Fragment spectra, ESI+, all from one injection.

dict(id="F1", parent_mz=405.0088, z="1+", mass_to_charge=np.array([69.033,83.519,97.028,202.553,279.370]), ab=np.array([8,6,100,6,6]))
[M+H]+ of C9H14N2O12P2: Uridine 5'-diphosphate, O=c1ccn(C2OC(COP(=O)(O)OP(=O)(O)O)C(O)C2O)c(=O)[nH]1, or an isomer much like it. Class: Pyrimidine nucleotides. Retention 15.3 min. Collision energy 50.
Peak formulas, by exact mass: m/z 69.033 C4H5O+; m/z 97.028 C5H5O2+

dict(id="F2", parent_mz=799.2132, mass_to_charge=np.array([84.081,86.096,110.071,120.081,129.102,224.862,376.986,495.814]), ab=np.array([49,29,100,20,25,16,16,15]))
Unassigned. The spectrum may be mixed. Retention 15.3 min. Collision energy 50.

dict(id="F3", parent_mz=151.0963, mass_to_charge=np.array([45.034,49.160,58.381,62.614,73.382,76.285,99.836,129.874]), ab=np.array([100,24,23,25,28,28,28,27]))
Ion formula C6H15O4+; adduct and structure open. This scan alone may not settle the call. Some main peaks are unassigned, so the spectrum may be mixed. Retention 15.3 min. Collision energy 50.

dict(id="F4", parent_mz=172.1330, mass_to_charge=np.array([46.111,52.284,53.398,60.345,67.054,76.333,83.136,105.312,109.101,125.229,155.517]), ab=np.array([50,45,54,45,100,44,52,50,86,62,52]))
Ion formula C9H18NO2+; adduct and structure open. Some main peaks are unassigned, so the spectrum may be mixed. Retention 15.3 min. Collision energy 50.

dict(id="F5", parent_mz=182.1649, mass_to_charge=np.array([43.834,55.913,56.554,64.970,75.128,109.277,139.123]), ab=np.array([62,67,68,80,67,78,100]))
Ion formula probably C10H20N3+. Some main peaks are unassigned, so the spectrum may be mixed. The spectrum may be mixed. Retention 15.3 min. Collision energy 50.

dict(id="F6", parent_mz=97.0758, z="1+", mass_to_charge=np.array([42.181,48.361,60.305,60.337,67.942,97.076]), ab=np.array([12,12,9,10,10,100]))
Ion formula C5H9N2+; adduct and structure open. This scan alone may not settle the call. Retention 15.3 min. Collision energy 50.

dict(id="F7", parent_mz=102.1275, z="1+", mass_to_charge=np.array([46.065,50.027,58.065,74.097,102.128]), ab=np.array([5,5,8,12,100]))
Likely Triethylamine, CCN(CC)CC (C6H15N, [M+H]+). Retention 15.3 min. Collision energy 50.
Peak formulas, by exact mass: m/z 46.065 C2H8N+ (C4H8 lost); m/z 58.065 C3H8N+ (C3H8 lost); m/z 74.097 C4H12N+ (C2H4 lost); m/z 102.128 C6H16N+ (precursor)
Candidates for C6H15N [M+H]+, with the chance of each: Triethylamine, CCN(CC)CC 70%; something else 30%

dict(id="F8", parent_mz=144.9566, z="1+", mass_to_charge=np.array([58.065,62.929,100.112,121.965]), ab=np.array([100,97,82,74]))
Likely inorganic or metal-containing ion. Retention 15.3 min. Collision energy 50.

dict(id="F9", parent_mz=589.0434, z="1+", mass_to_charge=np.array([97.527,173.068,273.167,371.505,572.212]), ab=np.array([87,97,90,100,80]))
Ion formula C15H24N2NaO17P2+; adduct and structure open. This scan alone may not settle the call. Some main peaks are unassigned, so the spectrum may be mixed. Retention 15.3 min. Collision energy 50.

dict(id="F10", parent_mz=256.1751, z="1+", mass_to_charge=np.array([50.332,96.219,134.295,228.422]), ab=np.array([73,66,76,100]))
Ion formula C10H26NO6+; adduct and structure open. Another ion of the same compound would help confirm this. Some main peaks are unassigned, so the spectrum may be mixed. Retention 15.3 min. Collision energy 50.

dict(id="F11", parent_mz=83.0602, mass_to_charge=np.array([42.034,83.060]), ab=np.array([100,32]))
Ion formula C4H7N2+; adduct and structure open. This scan alone may not settle the call. Retention 15.3 min. Collision energy 50.
Peak formulas, by exact mass: m/z 42.034 C2H4N+ (C2H3N lost); m/z 83.060 C4H7N2+ (precursor)

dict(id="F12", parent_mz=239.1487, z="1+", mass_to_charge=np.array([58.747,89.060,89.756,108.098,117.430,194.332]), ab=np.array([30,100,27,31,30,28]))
Ion formula C10H23O6+; adduct and structure open. This scan alone may not settle the call. Some main peaks are unassigned, so the spectrum may be mixed. Retention 15.3 min. Collision energy 50.

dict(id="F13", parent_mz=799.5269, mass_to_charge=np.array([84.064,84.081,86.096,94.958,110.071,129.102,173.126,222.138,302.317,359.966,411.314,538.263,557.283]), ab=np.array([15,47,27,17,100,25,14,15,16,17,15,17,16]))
Not annotated. The spectrum may be mixed. Retention 15.3 min. Collision energy 50.

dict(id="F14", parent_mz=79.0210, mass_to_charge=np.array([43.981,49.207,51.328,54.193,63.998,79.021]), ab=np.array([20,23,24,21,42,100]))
Ion formula C2H7OS+; adduct and structure open. This scan alone may not settle the call. Retention 15.3 min. Collision energy 50.

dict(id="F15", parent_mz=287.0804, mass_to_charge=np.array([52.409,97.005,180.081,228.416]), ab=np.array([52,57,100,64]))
Ion formula probably C9H21O6P2+. This scan alone may not settle the call. Retention 15.3 min. Collision energy 50.

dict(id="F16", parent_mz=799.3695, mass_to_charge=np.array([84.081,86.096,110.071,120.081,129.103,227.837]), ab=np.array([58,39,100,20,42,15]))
Unassigned. The spectrum may be mixed. Retention 15.3 min. Collision energy 50.

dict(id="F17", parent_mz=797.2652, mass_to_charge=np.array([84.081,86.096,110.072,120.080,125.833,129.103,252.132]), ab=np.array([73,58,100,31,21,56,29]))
Not annotated. Retention 15.3 min. Collision energy 50.

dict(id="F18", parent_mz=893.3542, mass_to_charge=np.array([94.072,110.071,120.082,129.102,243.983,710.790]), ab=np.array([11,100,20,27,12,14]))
Unknown. The spectrum may be mixed. Retention 15.3 min. Collision energy 50.

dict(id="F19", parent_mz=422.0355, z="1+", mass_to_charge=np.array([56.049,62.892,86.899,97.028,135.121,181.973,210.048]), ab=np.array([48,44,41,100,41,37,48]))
Tentatively Uridine 5'-diphosphate, O=c1ccn(C2OC(COP(=O)(O)OP(=O)(O)O)C(O)C2O)c(=O)[nH]1 (C9H14N2O12P2, [M+NH4]+). Retention 15.3 min. Collision energy 50.
Peak formulas, by exact mass: m/z 56.049 C3H6N+; m/z 97.028 C5H5O2+
Candidates for C9H14N2O12P2 [M+NH4]+, with the chance of each: Uridine 5'-diphosphate, O=c1ccn(C2OC(COP(=O)(O)OP(=O)(O)O)C(O)C2O)c(=O)[nH]1 53%; something else 47%

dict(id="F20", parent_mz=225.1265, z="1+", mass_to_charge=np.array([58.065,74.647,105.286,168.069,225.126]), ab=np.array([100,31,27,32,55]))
Ion formula C8H21N2O3S+; adduct and structure open. Retention 15.3 min. Collision energy 50.
Peak formulas, by exact mass: m/z 58.065 C3H8N+; m/z 168.069 C5H14NO3S+ (C3H7N lost); m/z 225.126 C8H21N2O3S+ (precursor)
Candidates for C8H21N2O3S [M]+, with the chance of each: 3-aminopropyl-dimethyl-(3-sulfopropyl)azanium, C[N+](C)(CCCN)CCCS(=O)(=O)O 30%; something else 70%

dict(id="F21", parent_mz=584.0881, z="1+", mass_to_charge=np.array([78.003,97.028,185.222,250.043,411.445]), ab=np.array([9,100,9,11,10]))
Ion C15H28N3O17P2+, likely [M+NH4]+ of C15H24N2O17P2; structure open. Class: Pyrimidine nucleotides. Retention 15.3 min. Collision energy 50.
Peak formulas, by exact mass: m/z 97.028 C5H5O2+; m/z 250.043 C3H13N3O8P+
Candidates for C15H24N2O17P2 [M+NH4]+, with the chance of each: O=c1ccn(C2OC(COP(=O)(O)OP(=O)(O)OC3OC(C(O)CO)C(O)C3O)C(O)C2O)c(=O)[nH]1 12%; Uridine diphosphate glucose, O=c1nc(O)ccn1C1OC(COP(=O)(O)OP(=O)(O)OC2OC(CO)C(O)C(O)C2O)C(O)C1O 5%; O=c1ccn(C2OC(COP(=O)(O)OP(=O)(O)OCC3(O)OC(CO)C(O)C3O)C(O)C2O)c(=O)[nH]1 4%; O=c1ccn(C2OC(COP(=O)(OC3OC(CO)C(O)C(O)C3O)OP(=O)(O)O)C(O)C2O)c(=O)[nH]1 3%; something else 76%

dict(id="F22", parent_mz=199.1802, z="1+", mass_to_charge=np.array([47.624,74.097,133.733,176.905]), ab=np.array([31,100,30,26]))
Ion C11H23N2O+, likely [M+H]+ of C11H22N2O; structure open. This scan alone may not settle the call. Retention 15.3 min. Collision energy 50.
Peak formulas, by exact mass: m/z 74.097 C4H12N+
Candidates for C11H22N2O [M+H]+, with the chance of each: 3-cyclohexyl-1,1-diethylurea, CCN(CC)C(=O)NC1CCCCC1 23%; something else 77%

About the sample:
Acquired on: Thermo Orbitrap Exploris 240
Sample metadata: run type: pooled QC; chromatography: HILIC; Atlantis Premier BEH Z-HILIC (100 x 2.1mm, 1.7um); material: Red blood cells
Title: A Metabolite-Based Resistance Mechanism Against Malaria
